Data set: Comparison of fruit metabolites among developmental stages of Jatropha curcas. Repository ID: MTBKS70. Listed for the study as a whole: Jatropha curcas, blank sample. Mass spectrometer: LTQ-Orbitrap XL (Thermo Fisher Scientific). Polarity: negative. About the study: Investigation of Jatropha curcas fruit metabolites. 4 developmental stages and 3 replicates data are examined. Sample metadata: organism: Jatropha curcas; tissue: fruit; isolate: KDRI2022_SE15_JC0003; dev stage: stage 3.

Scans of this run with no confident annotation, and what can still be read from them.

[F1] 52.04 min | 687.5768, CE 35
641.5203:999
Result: Reads as inorganic or metal-containing ion. A better scan would help confirm this.

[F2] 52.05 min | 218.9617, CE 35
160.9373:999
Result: Tentative composition C8H5Cl2O3-. Much of the strong signal is not assigned to this ion.

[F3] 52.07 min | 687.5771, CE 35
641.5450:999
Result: Reads as inorganic or metal-containing ion. A better scan would help confirm this.

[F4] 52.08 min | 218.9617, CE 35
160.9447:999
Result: Tentative composition C8H5Cl2O3-. A better scan would help confirm this. Much of the strong signal is not assigned to this ion.

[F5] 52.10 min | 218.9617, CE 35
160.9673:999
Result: The ion is C8H5Cl2O3-. A better scan would help confirm this. Much of the strong signal is not assigned to this ion.

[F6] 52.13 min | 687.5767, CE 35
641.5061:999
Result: Reads as inorganic or metal-containing ion. A better scan would help confirm this.

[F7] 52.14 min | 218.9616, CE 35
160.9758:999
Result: Tentative composition C8H5Cl2O3-. A better scan would help confirm this. Much of the strong signal is not assigned to this ion.

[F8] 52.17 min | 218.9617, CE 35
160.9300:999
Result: Tentative composition C8H5Cl2O3-. A better scan would help confirm this. Much of the strong signal is not assigned to this ion.

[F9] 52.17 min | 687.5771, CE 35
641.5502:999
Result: Reads as inorganic or metal-containing ion. A better scan would help confirm this.

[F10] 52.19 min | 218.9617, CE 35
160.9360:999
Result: Tentative composition C8H5Cl2O3-. Much of the strong signal is not assigned to this ion.

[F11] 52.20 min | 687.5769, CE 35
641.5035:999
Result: Reads as inorganic or metal-containing ion. A better scan would help confirm this.

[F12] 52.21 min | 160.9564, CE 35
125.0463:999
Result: Tentative composition C6H3Cl2O-. May be an in-source fragment. Much of the strong signal is not assigned to this ion.

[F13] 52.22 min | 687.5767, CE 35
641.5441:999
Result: Reads as inorganic or metal-containing ion. A better scan would help confirm this.

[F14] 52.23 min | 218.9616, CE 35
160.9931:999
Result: Tentative composition C8H5Cl2O3-. A better scan would help confirm this. Much of the strong signal is not assigned to this ion.

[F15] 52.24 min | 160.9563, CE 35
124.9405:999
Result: The ion is C6H3Cl2O-. May be an in-source fragment. Much of the strong signal is not assigned to this ion.
